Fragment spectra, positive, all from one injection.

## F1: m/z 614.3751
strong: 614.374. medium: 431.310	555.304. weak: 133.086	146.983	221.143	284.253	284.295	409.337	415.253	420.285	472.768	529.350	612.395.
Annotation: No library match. Ranked ion formulas (unconfirmed): C30H58NNaO8P+ (86% of fragment height). Neutral losses: C3H9N to 555.304. RT = 2.6 min

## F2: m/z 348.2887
strong: 313.274	331.284. medium: 239.237 [C16H31O+]	348.287 [C20H39NNaO2+ (precursor)]. weak: 57.072	71.087	95.086 [C7H11+]	257.247 [C16H33O2+ (loss of C4H6NNa)].
Annotation: Tentative composition C20H39NNaO2+. This ion alone may not settle the call. Estimated probability 0.55. RT = 2.6 min

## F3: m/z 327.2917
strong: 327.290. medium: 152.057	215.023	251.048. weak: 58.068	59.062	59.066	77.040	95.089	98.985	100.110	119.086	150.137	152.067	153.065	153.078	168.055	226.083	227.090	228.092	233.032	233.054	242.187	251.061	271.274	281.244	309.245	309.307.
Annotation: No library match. No confident formula. Small ions: 119.086 C9H11+, 59.062 C2H7N2+. RT = 3.0 min

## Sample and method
Species: Homo sapiens
Strain: HepG2
Method: positive mode QTOF
Material: cultured liver cells
Project: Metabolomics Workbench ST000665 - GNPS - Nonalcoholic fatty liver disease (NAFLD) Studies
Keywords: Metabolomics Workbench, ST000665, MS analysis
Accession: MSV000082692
